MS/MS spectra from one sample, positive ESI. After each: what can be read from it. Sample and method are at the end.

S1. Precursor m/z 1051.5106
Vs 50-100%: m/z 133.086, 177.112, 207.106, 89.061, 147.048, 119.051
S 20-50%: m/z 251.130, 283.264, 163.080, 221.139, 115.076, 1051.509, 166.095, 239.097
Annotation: By mass alone: 115.076 C6H11O2+, 89.061 C4H9O2+. Commonly read as 89.061 (polyethylene glycol unit), though other structures fit. Eluted at 9.8 min.

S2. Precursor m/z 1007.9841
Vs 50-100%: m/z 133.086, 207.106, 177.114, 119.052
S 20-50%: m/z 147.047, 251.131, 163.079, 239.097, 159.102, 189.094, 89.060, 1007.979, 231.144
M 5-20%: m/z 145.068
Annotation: By mass alone: 89.060 C4H9O2+. Commonly read as 89.060 (polyethylene glycol unit), though other structures fit. Eluted at 9.8 min.

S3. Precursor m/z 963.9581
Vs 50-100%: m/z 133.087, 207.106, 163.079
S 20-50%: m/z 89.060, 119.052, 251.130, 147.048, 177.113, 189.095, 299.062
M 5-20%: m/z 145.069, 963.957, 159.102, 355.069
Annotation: By mass alone: 89.060 C4H9O2+. Commonly read as 89.060 (polyethylene glycol unit), though other structures fit. Eluted at 9.8 min.

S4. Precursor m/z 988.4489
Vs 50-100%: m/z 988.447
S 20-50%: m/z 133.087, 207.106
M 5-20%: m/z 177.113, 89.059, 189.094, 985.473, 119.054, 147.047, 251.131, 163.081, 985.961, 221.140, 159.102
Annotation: By mass alone: 159.102 C8H15O3+, 89.059 C4H9O2+. Commonly read as 89.059 (polyethylene glycol unit), though other structures fit. Eluted at 9.8 min.

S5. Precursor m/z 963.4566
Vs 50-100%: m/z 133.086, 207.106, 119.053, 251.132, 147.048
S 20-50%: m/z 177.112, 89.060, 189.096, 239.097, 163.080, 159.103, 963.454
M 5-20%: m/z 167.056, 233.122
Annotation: By mass alone: 159.103 C8H15O3+, 89.060 C4H9O2+. Commonly read as 89.060 (polyethylene glycol unit), though other structures fit. Eluted at 9.8 min.

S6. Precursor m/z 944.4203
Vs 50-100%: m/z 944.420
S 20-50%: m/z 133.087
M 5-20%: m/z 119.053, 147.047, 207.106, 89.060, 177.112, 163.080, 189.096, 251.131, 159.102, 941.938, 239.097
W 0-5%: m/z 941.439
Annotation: By mass alone: 159.102 C8H15O3+, 89.060 C4H9O2+. Commonly read as 89.060 (polyethylene glycol unit), though other structures fit. Eluted at 9.8 min.

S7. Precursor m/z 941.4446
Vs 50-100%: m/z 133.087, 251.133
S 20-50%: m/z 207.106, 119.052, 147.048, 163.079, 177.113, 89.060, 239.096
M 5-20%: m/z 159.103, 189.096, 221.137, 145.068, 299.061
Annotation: By mass alone: 89.060 C4H9O2+. Commonly read as 89.060 (polyethylene glycol unit), though other structures fit. Eluted at 9.9 min.

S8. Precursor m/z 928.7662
Vs 50-100%: m/z 928.766 [C50H106NO13+ (precursor)], 133.086
S 20-50%: m/z 177.112, 221.139, 89.058, 117.091 [C6H13O2+], 257.248 [C16H33O2+]
M 5-20%: m/z 283.265, 285.281, 171.140, 169.196 [C12H25+], 301.273 [C18H37O3+], 197.228, 925.641
Annotation: C50H106NO13+; most likely C50H102O13 as [M+NH4]+. No structure assigned. Class: Organooxygen compounds. Eluted at 9.9 min.
Ranked candidates for C50H102O13 [M+NH4]+: CCCCCCCCCCCCCCOCCOCCOCCOCCOCCOCCOCCOCCOCCOCCOCCOCCOCCCCCCCCCCCC (in silico) 0.17 | none of these 0.83

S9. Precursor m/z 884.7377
Vs 50-100%: m/z 884.737 [C48H102NO12+ (precursor)]
S 20-50%: m/z 133.086, 177.112, 257.247 [C16H33O2+], 117.091 [C6H13O2+]
M 5-20%: m/z 285.277, 309.276, 221.141, 283.262, 311.295 [C20H39O2+], 329.306 [C20H41O3+], 89.059, 169.196 [C12H25+], 301.272
Annotation: Ion formula C48H102NO12+; adduct and structure open. Class: Organooxygen compounds. This scan alone may not settle the call. Eluted at 9.9 min.

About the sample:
Organism or sample type: Homo sapiens
Acquired on: maXis
Side: Left
Time: clinic visit
Clinical group: transplant recipients, chronic illness
Extract: methanol 100%
Method: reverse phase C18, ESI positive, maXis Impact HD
Material: hand skin swab
Treatment: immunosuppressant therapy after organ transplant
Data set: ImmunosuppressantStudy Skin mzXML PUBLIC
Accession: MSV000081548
